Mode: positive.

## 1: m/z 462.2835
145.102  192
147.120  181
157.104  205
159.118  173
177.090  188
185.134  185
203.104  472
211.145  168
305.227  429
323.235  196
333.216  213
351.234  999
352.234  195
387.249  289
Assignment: The ion is C26H40NO6+. A better scan would help confirm this. Elutes at 223 s.

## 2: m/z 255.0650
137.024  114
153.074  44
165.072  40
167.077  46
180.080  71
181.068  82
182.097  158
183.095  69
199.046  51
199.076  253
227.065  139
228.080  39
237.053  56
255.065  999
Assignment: The ion is C15H11O4+. Elutes at 228 s.

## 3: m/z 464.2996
147.117  357 = C11H15+
157.104  407
159.119  563 = C12H15+
197.132  574 = C15H17+
199.149  373 = C15H19+
211.148  457 = C16H19+
213.165  583 = C16H21+
243.138  503 = C16H19O2+
307.243  657 = C23H31+
325.251  348
335.237  609 = C24H31O+
337.250  536
351.229  639
353.247  999 = C24H33O2+
Assignment: Ion C26H42NO6+, likely [M+H]+ of C26H41NO6; structure open. Likely class: Steroids and steroid derivatives. Elutes at 231 s.
Candidates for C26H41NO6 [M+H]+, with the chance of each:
  0.18 CC(CCC(=O)NCC(=O)O)C1CCC2C3C(O)CC4CC(O)CCC4(C)C3CC(=O)C12C (in silico)
  0.82 other

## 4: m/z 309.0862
180.083  31
205.079  38
206.084  150
207.090  62
217.077  26
221.071  23
234.078  35
235.087  84 = C15H11N2O+ (loss of C2H2O3)
263.081  999 = C16H11N2O2+ (loss of CH2O2)
264.084  162
265.089  18
281.090  92
282.090  18
309.088  57 = C17H13N2O4+ precursor
Assignment: [M+H]+ of C17H12N2O4, probably Flazin, O=C(O)c1cc2c([nH]c3ccccc32)c(-c2ccc(CO)o2)n1. Likely class: Harmala alkaloids. Elutes at 234 s.
Candidates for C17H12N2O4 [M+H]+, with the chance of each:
  0.81 Flazin, O=C(O)c1cc2c([nH]c3ccccc32)c(-c2ccc(CO)o2)n1
  0.19 other

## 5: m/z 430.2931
145.105  320
147.119  376 = C11H15+
157.105  235
158.083  332 = C7H12NO3+
159.117  410 = C12H15+
161.133  445 = C12H17+
173.134  296 = C13H17+
185.132  301 = C14H17+
199.149  999 = C15H19+
209.133  244 = C16H17+
213.163  692 = C16H21+
319.240  333
337.251  519
412.282  360
Assignment: Tentatively glycohyocholic acid, CC(CCC(=O)NCC(=O)O)C1CCC2C3C(O)C(O)C4CC(O)CCC4(C)C3CCC12C (C26H43NO6, [M+H-2H2O]+). Likely class: Steroids and steroid derivatives. Elutes at 235 s.
Candidates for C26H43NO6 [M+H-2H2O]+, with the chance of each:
  0.56 glycohyocholic acid, CC(CCC(=O)NCC(=O)O)C1CCC2C3C(O)C(O)C4CC(O)CCC4(C)C3CCC12C
  0.44 other

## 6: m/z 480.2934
158.082  999 = C7H12NO3+
159.119  683
197.135  586 = C15H17+
199.150  613 = C15H19+
215.144  392 = C15H19O+
227.147  660
305.228  539 = C23H29+
323.237  767 = C23H31O+
333.223  581 = C24H29O+
335.233  518
341.243  402
351.233  898 = C24H31O2+
353.241  395
398.271  420 = C25H36NO3+ (loss of CH6O4)
Assignment: Tentative composition C26H42NO7+. Elutes at 238 s.

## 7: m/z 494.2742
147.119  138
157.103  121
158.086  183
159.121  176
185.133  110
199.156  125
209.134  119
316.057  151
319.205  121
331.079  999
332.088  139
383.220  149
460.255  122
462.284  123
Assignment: By mass alone: 157.103 C12H13+, 147.119 C11H15+. Elutes at 243 s.

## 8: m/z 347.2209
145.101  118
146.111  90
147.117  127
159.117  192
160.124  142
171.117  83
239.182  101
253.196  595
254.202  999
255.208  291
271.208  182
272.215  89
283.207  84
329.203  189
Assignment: Ranked ion formulas (unconfirmed): C21H31O4+ (74% of fragment height). Top candidate: [M+H]+ of C21H30O4. Assuming C21H31O4+: assigned ions: 283.207 C20H27O+, 271.208 C19H27O+, 253.196 C19H25+, 239.182 C18H23+, 171.117 C13H15+, 159.117 C12H15+, 147.117 C11H15+, 145.101 C11H13+. Elutes at 248 s.

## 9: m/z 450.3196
135.120  579
145.102  567 = C11H13+
147.118  622 = C11H15+
158.083  670 = C7H12NO3+
159.117  678 = C12H15+
161.137  487
175.147  615
201.164  934 = C15H21+
213.166  696 = C16H21+
215.179  843 = C16H23+
321.256  956
337.253  648 = C24H33O+
339.267  999
414.300  686 = C26H40NO3+ (loss of 2 H2O)
Assignment: The ion is C26H44NO5+. Likely class: Steroids and steroid derivatives. A better scan would help confirm this. Elutes at 249 s.

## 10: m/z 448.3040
158.083  155 = C7H12NO3+
159.118  224 = C12H15+
161.135  163 = C12H17+
163.113  189 = C11H15O+
185.132  156 = C14H17+
199.148  212 = C15H19+
209.135  173 = C16H17+
213.161  188
227.143  194 = C16H19O+
285.074  999
286.082  227
319.239  205
337.251  424
412.285  195 = C26H38NO3+ (loss of 2 H2O)
Assignment: The ion is C26H42NO5+. Likely class: Steroids and steroid derivatives. Elutes at 256 s.

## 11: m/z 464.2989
133.103  278 = C10H13+
158.083  363 = C7H12NO3+
173.132  265 = C13H17+
199.149  243 = C15H19+
211.150  410 = C16H19+
225.165  408 = C17H21+
227.143  242 = C16H19O+
229.159  575 = C16H21O+
243.175  622 = C17H23O+
335.236  745 = C24H31O+
337.251  376
353.246  999
354.249  240
428.279  488 = C26H38NO4+ (loss of 2 H2O)
Assignment: Ion C26H42NO6+, likely [M+H]+ of C26H41NO6; structure open. Likely class: Steroids and steroid derivatives. Elutes at 259 s.
Candidates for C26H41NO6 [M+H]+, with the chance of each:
  0.13 CC(CCC(=O)NCC(=O)O)C1CCC2C3C(O)CC4CC(=O)CCC4(C)C3CC(O)C12C (in silico)
  0.87 other

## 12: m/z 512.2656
133.106  599 = C7H17S+
145.102  493 = C11H13+
159.116  825 = C12H15+
161.134  658 = C12H17+
173.136  490 = C10H21S+
185.132  628
187.149  689 = C14H19+
201.163  559
211.149  500 = C16H19+
213.163  999 = C16H21+
227.183  699 = C14H27S+
299.231  565
321.257  998 = C24H33+
339.266  807
Assignment: Tentative composition C26H42NO7S+. Likely class: Steroids and steroid derivatives. Elutes at 261 s.
Candidates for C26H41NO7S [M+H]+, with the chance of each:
  0.13 CC(CCC(=O)NCC(=O)O)C1CCC2C3CC=C4CC(OS(=O)(=O)O)CCC4(C)C3CCC12C
  0.87 other

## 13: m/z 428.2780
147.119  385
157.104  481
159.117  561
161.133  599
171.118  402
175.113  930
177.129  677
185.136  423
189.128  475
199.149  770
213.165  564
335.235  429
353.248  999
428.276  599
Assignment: Precursor loses C2H5NO2 to 353.248. By mass alone: 171.118 C13H15+, 161.133 C12H17+. Elutes at 264 s.

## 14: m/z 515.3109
126.024  999 = C2H8NO3S+
147.120  211 = C8H19S+
165.090  252
173.135  230 = C13H17+
185.134  210 = C14H17+
199.151  261
208.063  405
213.166  277 = C16H21+
319.234  321
337.249  716 = C19H33N2O3+
355.265  363
462.268  426 = C26H40NO4S+ (loss of 2 H2O + NH3)
464.282  547
480.278  576 = C26H42NO5S+ (loss of H2O + NH3)
Assignment: Tentative composition C26H47N2O6S+. Likely class: Steroids and steroid derivatives. Elutes at 265 s.

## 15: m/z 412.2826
133.103  613 = C10H13+
147.119  571
157.104  414
158.084  627
159.118  753 = C12H15+
161.133  845 = C12H17+
173.135  451
185.134  529 = C14H17+
189.128  429 = C13H17O+
199.147  999
211.149  422 = C16H19+
213.164  501 = C16H21+
319.239  494
337.253  666 = C24H33O+ (loss of C2H5NO2)
Assignment: Ion C26H38NO3+, likely [M+H-2H2O]+ of C26H41NO5; structure open. Likely class: Steroids and steroid derivatives. Elutes at 266 s.

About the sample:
Source given for the study: animalia
Mass spectrometer: maXis
Preparation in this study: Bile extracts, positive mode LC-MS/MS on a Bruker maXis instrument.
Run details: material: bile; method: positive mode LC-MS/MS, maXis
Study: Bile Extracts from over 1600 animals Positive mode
